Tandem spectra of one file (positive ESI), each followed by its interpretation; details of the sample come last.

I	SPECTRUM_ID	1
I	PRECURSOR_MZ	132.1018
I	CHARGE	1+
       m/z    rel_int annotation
    41.038         27 C3H5+ (C3H9NO2 lost)
    43.054         40 C3H7+ (C3H7NO2 lost)
    44.049        100 C2H6N+ (C4H8O2 lost)
    45.033          5 C2H5O+ (C4H9NO lost)
    55.054          3
    57.057          7
    58.066          3
    69.070         41 C5H9+ (CH5NO2 lost)
    86.096         85 C5H12N+ (CH2O2 lost)
-> Tentatively Isoleucine, CCC(C)C(N)C(=O)O or a related isomer (C6H13NO2, [M+H]+). Estimated probability 0.66. Elutes at 1.6 min.
Ranked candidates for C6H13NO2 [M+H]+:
Isoleucine, CCC(C)C(N)C(=O)O, p=0.66
Leucine, CC(C)CC(N)C(=O)O, p=0.16
not listed, p=0.18

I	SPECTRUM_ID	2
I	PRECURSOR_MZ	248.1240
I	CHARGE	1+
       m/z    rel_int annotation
    41.038         19    C3H5+
    42.033         13   C2H4N+
    43.029          4
    44.049          9   C2H6N+
    45.033          8   C2H5O+
    45.044          3
    56.049         35   C3H6N+
    59.060        100  C2H7N2+
    83.061          4  C4H7N2+
    84.044         84  C4H6NO+
    85.039          5 C3H5N2O+
    85.075          3
    98.071          2
   143.082          3
-> Ion C9H18N3O5+, likely [M+H]+ of C9H17N3O5; structure open. Estimated probability 0.71. Elutes at 1.7 min.

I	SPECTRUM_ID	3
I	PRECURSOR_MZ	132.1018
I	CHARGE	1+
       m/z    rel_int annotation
    41.038         26 C3H5+ (C3H9NO2 lost)
    43.054         43 C3H7+ (C3H7NO2 lost)
    44.049         97 C2H6N+ (C4H8O2 lost)
    57.057          8
    58.065          4 C3H8N+ (C3H6O2 lost)
    67.055          3
    69.070         41 C5H9+ (CH5NO2 lost)
    86.096        100 C5H12N+ (CH2O2 lost)
-> Tentatively Isoleucine, CCC(C)C(N)C(=O)O or a related isomer (C6H13NO2, [M+H]+). Estimated probability 0.66. Elutes at 1.7 min.
Ranked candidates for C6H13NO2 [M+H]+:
Isoleucine, CCC(C)C(N)C(=O)O, p=0.66
Leucine, CC(C)CC(N)C(=O)O, p=0.16
not listed, p=0.18

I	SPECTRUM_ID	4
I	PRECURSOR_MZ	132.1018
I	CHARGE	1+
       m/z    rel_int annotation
    41.038         28 C3H5+ (C3H9NO2 lost)
    43.054         41 C3H7+ (C3H7NO2 lost)
    44.049        100 C2H6N+ (C4H8O2 lost)
    45.033          2
    55.054          3
    57.057          4
    58.065          3
    69.070         37 C5H9+ (CH5NO2 lost)
    86.096         88 C5H12N+ (CH2O2 lost)
-> Tentatively Isoleucine, CCC(C)C(N)C(=O)O or a related isomer (C6H13NO2, [M+H]+). Estimated probability 0.66. Elutes at 1.7 min.
Ranked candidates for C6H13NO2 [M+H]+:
Isoleucine, CCC(C)C(N)C(=O)O, p=0.66
Leucine, CC(C)CC(N)C(=O)O, p=0.16
not listed, p=0.18

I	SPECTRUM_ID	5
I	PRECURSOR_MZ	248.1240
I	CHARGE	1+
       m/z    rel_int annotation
    41.038         23    C3H5+
    42.033         18   C2H4N+
    43.028          3
    44.049         12   C2H6N+
    45.033         12   C2H5O+
    56.049         31   C3H6N+
    59.060        100  C2H7N2+
    74.059          3
    84.044         92  C4H6NO+
    84.092          2
    85.028          4
    85.039          6 C3H5N2O+
   115.086          3
   143.080          3
-> Ion C9H18N3O5+, likely [M+H]+ of C9H17N3O5; structure open. Estimated probability 0.71. Elutes at 1.7 min.

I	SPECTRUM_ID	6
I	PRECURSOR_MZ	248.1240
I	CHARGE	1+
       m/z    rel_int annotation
    41.038         19    C3H5+
    42.034         15   C2H4N+
    44.049         14   C2H6N+
    45.033          8   C2H5O+
    56.050         35   C3H6N+
    59.060        100  C2H7N2+
    72.045          2
    83.061          5
    84.044         90  C4H6NO+
    85.028          3
    85.040          5 C3H5N2O+
   102.055          2
   115.086          4 C5H11N2O+
   119.081          2
-> Ion C9H18N3O5+, likely [M+H]+ of C9H17N3O5; structure open. Estimated probability 0.71. Elutes at 1.7 min.

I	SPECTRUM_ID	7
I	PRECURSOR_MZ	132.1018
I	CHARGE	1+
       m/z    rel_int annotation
    41.038         33 C3H5+ (C3H9NO2 lost)
    43.054         44 C3H7+ (C3H7NO2 lost)
    44.049         73 C2H6N+ (C4H8O2 lost)
    46.987          4
    55.053          3
    56.965          4
    57.057          3
    58.065          3
    59.049          3
    62.981          5
    69.032          3
    69.070         33 C5H9+ (CH5NO2 lost)
    86.096        100 C5H12N+ (CH2O2 lost)
    98.975          3
-> Tentatively Isoleucine, CCC(C)C(N)C(=O)O or a related isomer (C6H13NO2, [M+H]+). Class: Carboxylic acids and derivatives. Estimated probability 0.65. Elutes at 1.8 min.
Ranked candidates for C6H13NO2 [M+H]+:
Isoleucine, CCC(C)C(N)C(=O)O, p=0.65
Leucine, CC(C)CC(N)C(=O)O, p=0.16
not listed, p=0.19

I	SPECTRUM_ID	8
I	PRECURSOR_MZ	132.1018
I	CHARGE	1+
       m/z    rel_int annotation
    41.037         49 C3H5+ (C3H9NO2 lost)
    43.016          8
    43.054         71 C3H7+ (C3H7NO2 lost)
    44.049        100 C2H6N+ (C4H8O2 lost)
    45.032         24
    46.987         13
    56.048         40
    56.964         49
    57.057         24
    62.982         42
    68.024         16
    68.964         26
    70.064         22 C4H8N+ (C2H6O2 lost)
    86.095         10
-> Tentatively Leucine, CC(C)CC(N)C(=O)O or a related isomer (C6H13NO2, [M+H]+). This scan alone may not settle the call. Estimated probability 0.60. Elutes at 1.8 min.
Ranked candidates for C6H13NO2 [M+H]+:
Leucine, CC(C)CC(N)C(=O)O, p=0.60
Isoleucine, CCC(C)C(N)C(=O)O, p=0.04
not listed, p=0.36

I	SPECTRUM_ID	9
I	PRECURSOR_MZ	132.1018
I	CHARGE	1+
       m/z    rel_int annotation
    41.038         10 C3H5+ (C3H9NO2 lost)
    43.018         18 C2H3O+ (C4H11NO lost)
    43.054         33 C3H7+ (C3H7NO2 lost)
    44.049        100 C2H6N+ (C4H8O2 lost)
    46.987         22
    57.033          7 C3H5O+ (C3H9NO lost)
    57.057         19
    62.982         28
    68.964         11
    69.069         28 C5H9+ (CH5NO2 lost)
    86.096         66 C5H12N+ (CH2O2 lost)
    90.976          9
    98.975          9
   110.976          9
-> Tentatively Leucine, CC(C)CC(N)C(=O)O or a related isomer (C6H13NO2, [M+H]+). Estimated probability 0.52. Elutes at 1.8 min.
Ranked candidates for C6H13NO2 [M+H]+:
Leucine, CC(C)CC(N)C(=O)O, p=0.52
Isoleucine, CCC(C)C(N)C(=O)O, p=0.10
not listed, p=0.38

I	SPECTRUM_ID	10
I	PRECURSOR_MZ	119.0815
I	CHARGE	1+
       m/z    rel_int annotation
    42.033         79 C2H4N+ (C2H7NO2 lost)
    43.017         13 C2H3O+ (C2H8N2O lost)
    43.029         19
    45.044         34
    45.979         29
    46.052         69
    54.936         16
    55.934          9
    57.056          6
    58.065         92 C3H8N+ (CH3NO2 lost)
    59.068        100
    62.982         88
    63.023         11
    76.018         24
-> Ion formula C4H11N2O2+; adduct and structure open. Estimated probability 0.93. Elutes at 1.8 min.

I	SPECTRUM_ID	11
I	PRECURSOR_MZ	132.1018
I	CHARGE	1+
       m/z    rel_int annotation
    41.038         42 C3H5+ (C3H9NO2 lost)
    42.032         31
    43.017         28 C2H3O+ (C4H11NO lost)
    43.053         81 C3H7+ (C3H7NO2 lost)
    44.050        100 C2H6N+ (C4H8O2 lost)
    47.994         18
    55.934         21
    56.965         41
    61.039         20
    62.982         52
    69.070         48 C5H9+ (CH5NO2 lost)
    82.981         22
    86.096         73 C5H12N+ (CH2O2 lost)
    90.976         40
-> Tentatively Leucine, CC(C)CC(N)C(=O)O or a related isomer (C6H13NO2, [M+H]+). Class: Carboxylic acids and derivatives. This scan alone may not settle the call. Estimated probability 0.63. Elutes at 1.9 min.
Ranked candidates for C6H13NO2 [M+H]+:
Leucine, CC(C)CC(N)C(=O)O, p=0.63
Isoleucine, CCC(C)C(N)C(=O)O, p=0.03
not listed, p=0.34

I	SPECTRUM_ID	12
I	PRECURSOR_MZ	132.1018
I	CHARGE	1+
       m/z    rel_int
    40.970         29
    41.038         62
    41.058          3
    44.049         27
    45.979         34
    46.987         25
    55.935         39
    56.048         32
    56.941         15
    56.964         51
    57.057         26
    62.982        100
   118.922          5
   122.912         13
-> Ion C6H14NO2+, likely [M+H]+ of C6H13NO2; structure open. Much of the strong signal is not assigned to this ion. Elutes at 1.9 min.

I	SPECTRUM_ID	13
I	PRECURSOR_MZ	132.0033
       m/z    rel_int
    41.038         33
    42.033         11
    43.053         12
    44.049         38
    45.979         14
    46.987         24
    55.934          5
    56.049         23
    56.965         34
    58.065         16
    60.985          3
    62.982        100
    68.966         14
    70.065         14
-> Probably not a sample metabolite as such: salt cluster ion, C3H4NO2Na2+. This scan alone may not settle the call. Estimated probability 0.95. Elutes at 1.9 min.

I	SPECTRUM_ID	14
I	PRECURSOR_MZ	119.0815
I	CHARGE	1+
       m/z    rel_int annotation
    46.052          4
    59.061        100 C2H7N2+ (C2H4O2 lost)
    62.982         11
-> Ion formula C4H11N2O2+; adduct and structure open. This scan alone may not settle the call. Estimated probability 0.91. Elutes at 1.9 min.

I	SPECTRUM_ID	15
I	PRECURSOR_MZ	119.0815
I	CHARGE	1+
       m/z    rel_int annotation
    40.987          8
    42.033         35
    42.984         10
    43.027          5
    43.041         16
    44.049          6 C2H6N+ (C2H5NO2 lost)
    45.044          5
    45.979         22
    46.052         20
    58.065         17 C3H8N+ (CH3NO2 lost)
    59.061        100 C2H7N2+ (C2H4O2 lost)
    59.089          3
    62.981         22
    65.039         10
-> Ion formula C4H11N2O2+; adduct and structure open. This scan alone may not settle the call. Estimated probability 0.91. Elutes at 2.0 min.

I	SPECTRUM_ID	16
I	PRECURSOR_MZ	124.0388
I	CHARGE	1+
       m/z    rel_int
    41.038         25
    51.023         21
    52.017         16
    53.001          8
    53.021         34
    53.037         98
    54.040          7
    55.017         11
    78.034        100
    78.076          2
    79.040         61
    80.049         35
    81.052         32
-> Ion formula C6H6NO2+; adduct and structure open. This scan alone may not settle the call. Elutes at 2.0 min.

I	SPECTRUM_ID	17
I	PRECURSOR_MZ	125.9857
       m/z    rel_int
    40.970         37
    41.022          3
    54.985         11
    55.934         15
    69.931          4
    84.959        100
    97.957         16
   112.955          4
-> Reads as inorganic or metal-containing ion. Estimated probability 0.80. Elutes at 2.0 min.

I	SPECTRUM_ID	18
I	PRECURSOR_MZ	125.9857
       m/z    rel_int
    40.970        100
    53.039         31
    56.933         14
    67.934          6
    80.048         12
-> Reads as inorganic or metal-containing ion. Estimated probability 0.80. Elutes at 2.0 min.

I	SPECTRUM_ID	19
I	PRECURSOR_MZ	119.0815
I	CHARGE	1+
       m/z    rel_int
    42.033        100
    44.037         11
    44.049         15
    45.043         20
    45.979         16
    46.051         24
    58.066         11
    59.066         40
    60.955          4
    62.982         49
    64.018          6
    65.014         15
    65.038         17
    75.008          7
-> Ion formula C4H11N2O2+; adduct and structure open. Elutes at 2.0 min.

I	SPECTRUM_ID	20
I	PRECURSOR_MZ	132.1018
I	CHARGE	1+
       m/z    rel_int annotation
    41.038         21 C3H5+ (C3H9NO2 lost)
    43.054         43 C3H7+ (C3H7NO2 lost)
    44.049        100 C2H6N+ (C4H8O2 lost)
    55.054          3
    57.057          4
    58.065          3
    69.070         32 C5H9+ (CH5NO2 lost)
    86.096         78 C5H12N+ (CH2O2 lost)
-> Tentatively Isoleucine, CCC(C)C(N)C(=O)O or a related isomer (C6H13NO2, [M+H]+). Estimated probability 0.66. Elutes at 2.0 min.
Ranked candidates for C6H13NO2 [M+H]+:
Isoleucine, CCC(C)C(N)C(=O)O, p=0.66
Leucine, CC(C)CC(N)C(=O)O, p=0.16
not listed, p=0.18

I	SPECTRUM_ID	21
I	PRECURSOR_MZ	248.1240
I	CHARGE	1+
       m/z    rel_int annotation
    41.038         23    C3H5+
    42.033         14   C2H4N+
    43.017          3
    43.028          5
    44.049         10   C2H6N+
    45.033         10   C2H5O+
    45.044          3
    56.049         30   C3H6N+
    59.060        100  C2H7N2+
    83.060          7  C4H7N2+
    84.044         87  C4H6NO+
    85.039          5 C3H5N2O+
   115.087          3
   143.082          3
-> Ion C9H18N3O5+, likely [M+H]+ of C9H17N3O5; structure open. Class: Carboxylic acids and derivatives. Estimated probability 0.71. Elutes at 2.0 min.

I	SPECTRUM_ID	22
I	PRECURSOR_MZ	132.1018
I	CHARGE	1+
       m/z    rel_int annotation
    41.038         26 C3H5+ (C3H9NO2 lost)
    43.054         39 C3H7+ (C3H7NO2 lost)
    44.049        100 C2H6N+ (C4H8O2 lost)
    57.057          5
    69.070         29 C5H9+ (CH5NO2 lost)
    86.096         86 C5H12N+ (CH2O2 lost)
-> Tentatively Isoleucine, CCC(C)C(N)C(=O)O or a related isomer (C6H13NO2, [M+H]+). Estimated probability 0.66. Elutes at 2.0 min.
Ranked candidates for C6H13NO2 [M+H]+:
Isoleucine, CCC(C)C(N)C(=O)O, p=0.66
Leucine, CC(C)CC(N)C(=O)O, p=0.16
not listed, p=0.18

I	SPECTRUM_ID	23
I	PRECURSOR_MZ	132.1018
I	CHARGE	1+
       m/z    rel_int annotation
    41.038         24 C3H5+ (C3H9NO2 lost)
    43.054         42 C3H7+ (C3H7NO2 lost)
    44.049        100 C2H6N+ (C4H8O2 lost)
    56.049          2
    57.057          4
    69.070         31 C5H9+ (CH5NO2 lost)
    86.096         94 C5H12N+ (CH2O2 lost)
-> Tentatively Isoleucine, CCC(C)C(N)C(=O)O or a related isomer (C6H13NO2, [M+H]+). Class: Carboxylic acids and derivatives. Estimated probability 0.66. Elutes at 2.1 min.
Ranked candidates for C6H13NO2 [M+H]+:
Isoleucine, CCC(C)C(N)C(=O)O, p=0.66
Leucine, CC(C)CC(N)C(=O)O, p=0.16
not listed, p=0.18

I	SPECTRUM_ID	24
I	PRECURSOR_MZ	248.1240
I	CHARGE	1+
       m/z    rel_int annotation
    41.038         22    C3H5+
    42.033         10   C2H4N+
    43.029          4
    44.049         13   C2H6N+
    45.032          6
    46.052          3
    56.049         32   C3H6N+
    59.060        100  C2H7N2+
    82.064          3
    83.060          8  C4H7N2+
    84.044         86  C4H6NO+
    85.041          3
   115.087          4
   171.076          4
-> Ion C9H18N3O5+, likely [M+H]+ of C9H17N3O5; structure open. Estimated probability 0.71. Elutes at 2.1 min.

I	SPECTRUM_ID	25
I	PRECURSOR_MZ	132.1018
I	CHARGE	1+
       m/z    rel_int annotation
    41.038         37 C3H5+ (C3H9NO2 lost)
    43.054         60 C3H7+ (C3H7NO2 lost)
    44.049        100 C2H6N+ (C4H8O2 lost)
    46.987          2
    55.054          2
    57.057          5
    58.065          6 C3H8N+ (C3H6O2 lost)
    69.070         43 C5H9+ (CH5NO2 lost)
    73.064          2
    86.096         93 C5H12N+ (CH2O2 lost)
    90.976          2
-> Tentatively Isoleucine, CCC(C)C(N)C(=O)O or a related isomer (C6H13NO2, [M+H]+). Estimated probability 0.66. Elutes at 2.1 min.
Ranked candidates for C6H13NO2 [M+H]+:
Isoleucine, CCC(C)C(N)C(=O)O, p=0.66
Leucine, CC(C)CC(N)C(=O)O, p=0.16
not listed, p=0.18

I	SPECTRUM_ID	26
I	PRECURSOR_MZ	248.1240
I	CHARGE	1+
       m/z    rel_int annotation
    41.038         21    C3H5+
    42.033         19   C2H4N+
    44.049         12   C2H6N+
    45.033          9   C2H5O+
    55.018          6   C3H3O+
    56.049         36   C3H6N+
    59.060         92  C2H7N2+
    74.060          3
    83.060         10  C4H7N2+
    84.044        100  C4H6NO+
    85.040          4 C3H5N2O+
   115.086          3
   143.082          5 C6H11N2O2+
   171.076          3
-> Ion C9H18N3O5+, likely [M+H]+ of C9H17N3O5; structure open. Estimated probability 0.71. Elutes at 2.1 min.

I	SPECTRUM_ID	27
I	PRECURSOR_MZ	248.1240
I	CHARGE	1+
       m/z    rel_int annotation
    41.038         26    C3H5+
    42.033         15   C2H4N+
    44.049         11   C2H6N+
    45.033         12   C2H5O+
    56.049         33   C3H6N+
    58.065          4
    59.060         93  C2H7N2+
    77.038          4
    83.059          6  C4H7N2+
    84.044        100  C4H6NO+
    85.041          7
    85.076          6  C4H9N2+
   128.070          3
   143.080          5 C6H11N2O2+
-> Ion C9H18N3O5+, likely [M+H]+ of C9H17N3O5; structure open. Estimated probability 0.70. Elutes at 2.1 min.

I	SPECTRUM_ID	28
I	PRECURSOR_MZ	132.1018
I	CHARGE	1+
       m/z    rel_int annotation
    41.038         32 C3H5+ (C3H9NO2 lost)
    43.054         41 C3H7+ (C3H7NO2 lost)
    44.049        100 C2H6N+ (C4H8O2 lost)
    45.033          2
    57.057          4
    58.065          5 C3H8N+ (C3H6O2 lost)
    59.048          2
    69.070         35 C5H9+ (CH5NO2 lost)
    86.096         87 C5H12N+ (CH2O2 lost)
    90.977          4
-> Tentatively Isoleucine, CCC(C)C(N)C(=O)O or a related isomer (C6H13NO2, [M+H]+). Estimated probability 0.66. Elutes at 2.1 min.
Ranked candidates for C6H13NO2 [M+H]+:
Isoleucine, CCC(C)C(N)C(=O)O, p=0.66
Leucine, CC(C)CC(N)C(=O)O, p=0.16
not listed, p=0.18

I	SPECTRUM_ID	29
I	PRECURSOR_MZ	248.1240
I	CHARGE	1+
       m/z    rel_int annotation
    41.038         11    C3H5+
    42.033         20   C2H4N+
    45.033          7   C2H5O+
    54.034          4   C3H4N+
    56.049         29   C3H6N+
    59.060        100  C2H7N2+
    65.036          4
    72.043          5
    83.060         11  C4H7N2+
    84.044         76  C4H6NO+
   102.055          5 C4H8NO2+
   104.050          6   C7H6N+
   140.985          4
   206.082          5
-> Best ion formula, uncertain: C9H18N3O5+. Class: Carboxylic acids and derivatives. Estimated probability 0.76. Elutes at 2.1 min.

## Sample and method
Organism or sample type: Aspergillus section Flavi
MS platform: Agilent Quadrupole Time-of-Flight LC/MS
Preparation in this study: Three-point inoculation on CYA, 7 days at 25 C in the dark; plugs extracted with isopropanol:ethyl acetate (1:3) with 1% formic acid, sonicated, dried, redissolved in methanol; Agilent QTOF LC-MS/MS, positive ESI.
Medium: Czapek yeast agar (CYA)
Material: agar culture plugs
Time: 7 days
Extract: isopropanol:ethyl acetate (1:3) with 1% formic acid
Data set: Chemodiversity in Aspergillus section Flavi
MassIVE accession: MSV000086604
